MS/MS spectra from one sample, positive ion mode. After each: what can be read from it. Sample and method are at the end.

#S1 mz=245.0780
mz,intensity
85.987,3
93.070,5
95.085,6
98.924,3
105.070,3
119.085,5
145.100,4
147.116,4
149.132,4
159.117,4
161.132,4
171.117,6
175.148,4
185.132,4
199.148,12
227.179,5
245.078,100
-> Best ion formula, uncertain: C12H14NaO4+. A better scan would help confirm this. Elutes at 5.0 min.

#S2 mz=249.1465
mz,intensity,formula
67.055,9,C5H7+ loss of C8H15NaO3
79.054,5,C6H7+ loss of C7H15NaO3
81.070,9,C6H9+ loss of C7H13NaO3
93.070,8,C7H9+ loss of C6H13NaO3
95.086,10,C7H11+ loss of C6H11NaO3
105.070,6,C8H9+ loss of C5H13NaO3
107.085,9,C8H11+ loss of C5H11NaO3
117.070,6,C9H9+ loss of C4H13NaO3
119.086,5,C9H11+ loss of C4H11NaO3
121.065,5,C8H9O+ loss of C5H13NaO2
131.085,6,C10H11+ loss of C3H11NaO3
133.101,9,C10H13+ loss of C3H9NaO3
135.117,5,C10H15+ loss of C3H7NaO3
143.086,5,C11H11+ loss of C2H11NaO3
145.101,6,C11H13+ loss of C2H9NaO3
147.080,6,C10H11O+ loss of C3H11NaO2
147.117,7,C11H15+ loss of C2H7NaO3
149.096,6,C10H13O+ loss of C3H9NaO2
149.133,6,C11H17+ loss of C2H5NaO3
159.116,5,C12H15+ loss of CH7NaO3
185.133,9,
231.139,7,
232.169,7,
249.146,100,C13H22NaO3+ precursor
-> Best ion formula, uncertain: C13H22NaO3+. This ion alone may not settle the call. Elutes at 4.7 min.

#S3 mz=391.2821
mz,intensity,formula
81.070,27,C6H9+
93.070,8,C7H9+
95.085,17,C7H11+
107.086,7,C8H11+
109.101,17,C8H13+
119.086,10,C9H11+
121.101,9,C9H13+
131.085,7,C10H11+
133.102,10,C10H13+
135.116,10,C10H15+
145.101,17,C11H13+
147.116,21,C11H15+
157.101,8,C12H13+
159.117,18,C12H15+
161.133,9,C12H17+
171.117,7,C13H15+
173.132,7,C13H17+
185.132,9,C14H17+
187.148,8,C14H19+
199.148,17,C15H19+ loss of C9H20O4
201.165,7,C15H21+ loss of C9H18O4
213.163,20,C16H21+ loss of C8H18O4
227.143,7,
309.255,7,
337.252,20,C24H33O+ loss of 3 H2O
355.263,100,C24H35O2+ loss of 2 H2O
355.303,7,
373.273,20,C24H37O3+ loss of H2O
-> Likely formula C24H38O4 ([M+H]+, ion C24H39O4+). Likely class: Steroids and steroid derivatives. Elutes at 5.0 min.
Possible structures for C24H38O4 [M+H]+ (probability): 3alpha,12beta-Dihydroxy-5beta-chol-9(11)-en-24-oic Acid, CC(CCC(=O)O)C1CCC2C3CCC4CC(O)CCC4(C)C3=CC(O)C12C: 15%; 3beta-Hydroxy-11-oxo-5beta-cholan-24-oic Acid, CC(CCC(=O)O)C1CCC2C3CCC4CC(O)CCC4(C)C3C(=O)CC12C: 8%; 3alpha,7beta-Dihydroxy-5beta-chol-22-en-24-oic Acid, CC(C=CC(=O)O)C1CCC2C3C(O)CC4CC(O)CCC4(C)C3CCC12C: 6%; 7beta-Hydroxy-12-oxo-5beta-cholan-24-oic Acid, CC(CCC(=O)O)C1CCC2C3C(O)CC4CCCCC4(C)C3CC(=O)C12C: 5%; 3beta,6beta-Dihydroxychol-4-en-24-oic Acid, CC(CCC(=O)O)C1CCC2C3CC(O)C4=CC(O)CCC4(C)C3CCC12C: 4%; not listed: 62%

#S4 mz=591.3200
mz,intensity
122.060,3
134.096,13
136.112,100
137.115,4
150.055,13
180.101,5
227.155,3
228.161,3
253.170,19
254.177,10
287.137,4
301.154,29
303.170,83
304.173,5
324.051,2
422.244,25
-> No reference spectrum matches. No formula scored well. Low-mass fragments fit 136.112 C9H14N+, 134.096 C9H12N+. Elutes at 4.8 min.

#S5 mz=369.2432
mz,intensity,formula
81.070,18,C6H9+
93.070,11,C7H9+
95.085,11,C7H11+
105.070,22,C8H9+
107.086,9,C8H11+
115.032,7,
119.085,8,C9H11+
121.101,24,C9H13+
131.027,26,
131.086,7,C10H11+
133.101,22,C10H13+
135.117,7,C10H15+
137.096,7,C9H13O+
145.101,9,C11H13+
147.116,19,C11H15+
157.101,19,C12H13+
159.117,21,C12H15+
173.096,25,C12H13O+ loss of C12H20O2
173.133,10,C13H17+ loss of C11H16O3
175.111,17,C12H15O+ loss of C12H18O2
177.127,7,C12H17O+ loss of C12H16O2
185.133,9,C14H17+ loss of C10H16O3
191.142,6,C13H19O+ loss of C11H14O2
193.122,8,C12H17O2+ loss of C12H16O
199.112,7,C14H15O+ loss of C10H18O2
333.222,22,C24H29O+ loss of 2 H2O
351.231,52,C24H31O2+ loss of H2O
369.241,100,C24H33O3+ precursor
-> Best ion formula, uncertain: C24H33O3+. Elutes at 4.8 min.

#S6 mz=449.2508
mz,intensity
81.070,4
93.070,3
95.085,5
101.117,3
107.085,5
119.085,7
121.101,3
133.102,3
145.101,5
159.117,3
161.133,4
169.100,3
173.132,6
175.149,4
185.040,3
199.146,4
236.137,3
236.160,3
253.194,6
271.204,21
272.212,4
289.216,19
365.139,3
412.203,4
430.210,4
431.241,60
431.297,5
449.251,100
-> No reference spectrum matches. Tentative formulas, best first: C25H37O7+ (78% of fragment height); C23H38NaO7+ (77% of fragment height). Top candidate: [M+H]+ of C25H36O7. If C25H37O7+: fragments: 431.241 C25H35O6+, 289.216 C19H29O2+, 271.204 C19H27O+, 253.194 C19H25+, 175.149 C13H19+, 173.132 C13H17+, 169.100 C13H13+, 161.133 C12H17+, 159.117 C12H15+, 145.101 C11H13+, 133.102 C10H13+, 121.101 C9H13+, 119.085 C9H11+, 107.085 C8H11+, 95.085 C7H11+, 93.070 C7H9+, 81.070 C6H9+. Neutral losses: H2O to 431.241. Elutes at 5.1 min.

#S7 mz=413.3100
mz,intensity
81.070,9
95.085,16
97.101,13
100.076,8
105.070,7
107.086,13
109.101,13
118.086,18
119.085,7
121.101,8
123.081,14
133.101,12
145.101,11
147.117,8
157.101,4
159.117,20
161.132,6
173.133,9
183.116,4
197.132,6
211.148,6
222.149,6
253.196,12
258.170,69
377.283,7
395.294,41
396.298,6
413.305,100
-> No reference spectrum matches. No formula scored well. Low-mass fragments fit 173.133 C13H17+, 161.132 C12H17+, 159.117 C12H15+, 157.101 C12H13+, 147.117 C11H15+, 145.101 C11H13+, 133.101 C10H13+, 123.081 C8H11O+, 121.101 C9H13+, 119.085 C9H11+, 118.086 C5H12NO2+, 109.101 C8H13+, 107.086 C8H11+, 105.070 C8H9+, 100.076 C5H10NO+, 97.101 C7H13+, 95.085 C7H11+, 81.070 C6H9+. Elutes at 4.9 min.

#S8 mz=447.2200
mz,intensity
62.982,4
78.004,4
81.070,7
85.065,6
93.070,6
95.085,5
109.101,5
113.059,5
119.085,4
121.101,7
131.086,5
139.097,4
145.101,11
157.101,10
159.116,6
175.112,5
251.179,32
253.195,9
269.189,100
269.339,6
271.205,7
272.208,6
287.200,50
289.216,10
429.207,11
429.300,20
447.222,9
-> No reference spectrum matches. Tentative formulas, best first: C21H35O10+ (82% of fragment height); C25H35O5S+ (87% of fragment height). If C21H35O10+: assigned ions: 289.216 C19H29O2+, 287.200 C19H27O2+, 271.205 C19H27O+, 269.189 C19H25O+, 253.195 C19H25+, 251.179 C19H23+, 175.112 C12H15O+, 159.116 C12H15+, 157.101 C12H13+, 145.101 C11H13+, 131.086 C10H11+, 121.101 C9H13+, 119.085 C9H11+, 113.059 C6H9O2+, 109.101 C8H13+, 95.085 C7H11+, 93.070 C7H9+, 85.065 C5H9O+, 81.070 C6H9+. Elutes at 5.2 min.

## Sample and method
Species: Mus musculus
Mass spectrometer: Q Exactive
Preparation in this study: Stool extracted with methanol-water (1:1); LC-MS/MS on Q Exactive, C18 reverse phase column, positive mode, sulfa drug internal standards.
Sample metadata: sleep: sleep deprivation; extract: methanol-water (1:1); time: surgery; method: C18 reverse phase, positive mode, Q Exactive; treatment: BBS (control); strain: C57BL/6N; material: stool; latitude and longitude as deposited: 42.06 N, 87.67 W
Dataset: ONR Primary - Stool
